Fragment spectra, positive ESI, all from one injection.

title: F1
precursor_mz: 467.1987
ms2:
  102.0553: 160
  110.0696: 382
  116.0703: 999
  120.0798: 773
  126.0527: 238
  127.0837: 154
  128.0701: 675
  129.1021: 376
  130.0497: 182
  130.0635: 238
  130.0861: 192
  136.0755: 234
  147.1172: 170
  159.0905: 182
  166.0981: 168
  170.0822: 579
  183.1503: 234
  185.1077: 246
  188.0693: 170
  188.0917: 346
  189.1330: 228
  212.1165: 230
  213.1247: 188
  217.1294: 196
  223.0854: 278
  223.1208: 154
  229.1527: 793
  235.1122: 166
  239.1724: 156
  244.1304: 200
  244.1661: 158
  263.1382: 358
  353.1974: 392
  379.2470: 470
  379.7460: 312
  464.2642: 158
Ion formula probably C22H31N2O9+. Another ion of the same compound would help confirm this. Observed at 329 s.
Fragment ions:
102.0553 C4H8NO2+
116.0703 C5H10NO2+
126.0527 C6H8NO2+
128.0701 C6H10NO2+
129.1021 C6H13N2O+
130.0497 C5H8NO3+
130.0635 C9H8N+
130.0861 C6H12NO2+
136.0755 C8H10NO+
147.1172 C11H15+
159.0905 C10H11N2+
183.1503 C10H19N2O+
185.1077 C12H13N2+
188.0693 C11H10NO2+
188.0917 C8H14NO4+
213.1247 C15H17O+
223.0854 C14H11N2O+
223.1208 C15H15N2+
229.1527 C11H21N2O3+
235.1122 C17H15O+
239.1724 C13H23N2O2+
244.1304 C15H18NO2+
263.1382 C14H19N2O3+
353.1974 C19H29O6+ loss of C3H2N2O3

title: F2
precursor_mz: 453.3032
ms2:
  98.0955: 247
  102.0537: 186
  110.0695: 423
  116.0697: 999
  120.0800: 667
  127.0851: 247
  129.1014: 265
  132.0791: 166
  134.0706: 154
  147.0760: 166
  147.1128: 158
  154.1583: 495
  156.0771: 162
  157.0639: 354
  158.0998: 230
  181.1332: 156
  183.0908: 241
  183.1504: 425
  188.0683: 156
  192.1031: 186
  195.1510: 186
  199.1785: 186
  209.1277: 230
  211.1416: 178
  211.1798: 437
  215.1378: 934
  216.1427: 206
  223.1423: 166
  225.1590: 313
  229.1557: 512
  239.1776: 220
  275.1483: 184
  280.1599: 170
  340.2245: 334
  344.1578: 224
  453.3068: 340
C23H41N4O5+; most likely C23H40N4O5 as [M+H]+. No structure assigned. This scan alone may not settle the call. Observed at 334 s.
Fragment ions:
98.0955 C6H12N+
102.0537 C4H8NO2+
110.0695 C5H8N3+
116.0697 C5H10NO2+
127.0851 C6H11N2O+
129.1014 C6H13N2O+
132.0791 C9H10N+
134.0706 C7H8N3+
147.0760 C5H11N2O3+
147.1128 C6H15N2O2+
154.1583 C10H20N+
157.0639 C11H9O+
181.1332 C10H17N2O+
183.0908 C12H11N2+
188.0683 C11H10NO2+
199.1785 C11H23N2O+
209.1277 C11H17N2O2+
211.1416 C11H19N2O2+
211.1798 C12H23N2O+
215.1378 C10H19N2O3+
223.1423 C12H19N2O2+
225.1590 C12H21N2O2+
239.1776 C18H23+
453.3068 C23H41N4O5+ precursor

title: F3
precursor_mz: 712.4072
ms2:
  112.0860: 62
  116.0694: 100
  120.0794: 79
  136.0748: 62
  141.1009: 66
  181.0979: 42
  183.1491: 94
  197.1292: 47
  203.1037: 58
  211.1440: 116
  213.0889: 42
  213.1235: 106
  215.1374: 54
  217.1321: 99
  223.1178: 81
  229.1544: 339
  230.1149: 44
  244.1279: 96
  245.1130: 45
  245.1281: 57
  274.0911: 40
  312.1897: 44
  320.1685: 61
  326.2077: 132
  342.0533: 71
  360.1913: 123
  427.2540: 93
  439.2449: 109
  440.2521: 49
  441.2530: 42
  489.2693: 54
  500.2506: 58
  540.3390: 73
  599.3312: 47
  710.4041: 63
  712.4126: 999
Small ions: 116.0694 C5H10NO2+. No formula scored well. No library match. Observed at 327 s.

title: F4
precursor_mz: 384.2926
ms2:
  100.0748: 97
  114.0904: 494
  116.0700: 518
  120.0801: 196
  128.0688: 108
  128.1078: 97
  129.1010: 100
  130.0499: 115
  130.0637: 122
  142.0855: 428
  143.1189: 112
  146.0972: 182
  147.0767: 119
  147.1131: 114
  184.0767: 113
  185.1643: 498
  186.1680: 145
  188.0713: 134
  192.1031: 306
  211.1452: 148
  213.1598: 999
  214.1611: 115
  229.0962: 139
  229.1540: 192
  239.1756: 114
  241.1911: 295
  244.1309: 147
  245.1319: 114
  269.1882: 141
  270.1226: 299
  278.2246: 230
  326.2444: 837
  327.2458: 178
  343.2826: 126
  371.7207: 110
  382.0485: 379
Small ions: 143.1189 C7H15N2O+, 116.0700 C5H10NO2+. No formula scored well. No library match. Observed at 328 s.

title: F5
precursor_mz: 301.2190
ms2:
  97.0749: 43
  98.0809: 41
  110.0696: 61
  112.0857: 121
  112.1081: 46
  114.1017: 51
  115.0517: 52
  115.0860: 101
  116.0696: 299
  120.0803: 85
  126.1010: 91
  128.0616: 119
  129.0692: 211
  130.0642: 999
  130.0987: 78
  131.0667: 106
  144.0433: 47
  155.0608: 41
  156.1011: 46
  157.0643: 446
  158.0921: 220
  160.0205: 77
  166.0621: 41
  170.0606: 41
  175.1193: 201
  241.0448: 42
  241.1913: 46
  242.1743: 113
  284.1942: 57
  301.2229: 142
C14H29N4O3+; most likely C14H28N4O3 as [M+H]+. No structure assigned. Observed at 338 s.
Fragment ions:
97.0749 C5H9N2+
110.0696 C5H8N3+ loss of C9H21NO3
112.0857 C5H10N3+ loss of C9H19NO3
114.1017 C5H12N3+ loss of C9H17NO3
115.0517 C9H7+ loss of C5H22N4O3
115.0860 C5H11N2O+ loss of C9H18N2O2
116.0696 C5H10NO2+ loss of C9H19N3O
126.1010 C6H12N3+ loss of C8H17NO3
129.0692 C10H9+ loss of C4H20N4O3
130.0642 C9H8N+ loss of C5H21N3O3
144.0433 C9H6NO+ loss of C5H23N3O2
155.0608 C10H7N2+ loss of C4H22N2O3
156.1011 C8H14NO2+ loss of C6H15N3O
157.0643 C11H9O+ loss of C3H20N4O2
158.0921 C6H12N3O2+ loss of C8H17NO
241.1913 C13H25N2O2+ loss of CH4N2O
242.1743 C13H24NO3+ loss of CH5N3
284.1942 C14H26N3O3+ loss of NH3
301.2229 C14H29N4O3+ precursor

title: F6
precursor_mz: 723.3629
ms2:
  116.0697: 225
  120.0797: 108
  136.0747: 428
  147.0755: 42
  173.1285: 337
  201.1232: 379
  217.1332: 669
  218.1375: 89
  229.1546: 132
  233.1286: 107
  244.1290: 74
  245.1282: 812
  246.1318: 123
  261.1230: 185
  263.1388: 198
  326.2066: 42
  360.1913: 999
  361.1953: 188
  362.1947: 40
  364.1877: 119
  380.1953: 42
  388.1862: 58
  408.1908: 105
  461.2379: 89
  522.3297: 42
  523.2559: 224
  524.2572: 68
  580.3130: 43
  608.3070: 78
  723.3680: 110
C37H51N6O9+; most likely C37H50N6O9 as [M+H]+. No structure assigned. Observed at 332 s.
Fragment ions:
116.0697 C5H10NO2+
136.0747 C8H10NO+
147.0755 C5H11N2O3+
173.1285 C8H17N2O2+
201.1232 C9H17N2O3+
217.1332 C13H17N2O+
608.3070 C32H42N5O7+ loss of C5H9NO2
723.3680 C37H51N6O9+ precursor

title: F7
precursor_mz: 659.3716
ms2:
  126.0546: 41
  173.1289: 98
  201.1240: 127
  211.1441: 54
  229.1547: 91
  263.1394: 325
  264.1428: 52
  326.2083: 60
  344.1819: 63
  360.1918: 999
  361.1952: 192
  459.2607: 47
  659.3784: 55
C33H51N6O8+; most likely C33H50N6O8 as [M+H]+. No structure assigned. Class: Polypeptides. Observed at 331 s.
Fragment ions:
126.0546 C6H8NO2+
173.1289 C8H17N2O2+
211.1441 C11H19N2O2+
459.2607 C24H35N4O5+
659.3784 C33H51N6O8+ precursor

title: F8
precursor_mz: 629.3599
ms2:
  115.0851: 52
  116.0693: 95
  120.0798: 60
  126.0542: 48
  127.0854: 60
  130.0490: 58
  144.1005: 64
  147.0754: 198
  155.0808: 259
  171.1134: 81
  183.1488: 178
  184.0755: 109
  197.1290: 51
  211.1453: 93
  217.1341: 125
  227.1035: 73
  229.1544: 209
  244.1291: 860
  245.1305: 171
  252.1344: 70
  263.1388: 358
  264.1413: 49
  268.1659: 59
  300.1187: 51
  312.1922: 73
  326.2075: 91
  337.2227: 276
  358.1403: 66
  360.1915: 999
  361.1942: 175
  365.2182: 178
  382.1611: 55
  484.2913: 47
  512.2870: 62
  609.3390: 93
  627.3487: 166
C32H49N6O7+; most likely C32H48N6O7 as [M+H]+. No structure assigned. Observed at 332 s.
Fragment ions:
115.0851 C5H11N2O+
116.0693 C5H10NO2+
126.0542 C6H8NO2+
127.0854 C6H11N2O+
130.0490 C5H8NO3+
144.1005 C7H14NO2+
147.0754 C5H11N2O3+
155.0808 C7H11N2O2+
171.1134 C8H15N2O2+
183.1488 C10H19N2O+
184.0755 C12H10NO+
217.1341 C13H17N2O+
229.1544 C11H21N2O3+
358.1403 C18H20N3O5+
512.2870 C27H38N5O5+ loss of C5H11NO2

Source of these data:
Sample origin: Photorhabdus or Xenorhabdus
Mass spectrometer: impact
Preparation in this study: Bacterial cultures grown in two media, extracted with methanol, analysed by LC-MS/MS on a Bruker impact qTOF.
Method: Bruker impact qTOF LC-MS/MS
Extract: methanol
Material: bacterial culture extract
Study: PhotoXeno Thai screen
Tags: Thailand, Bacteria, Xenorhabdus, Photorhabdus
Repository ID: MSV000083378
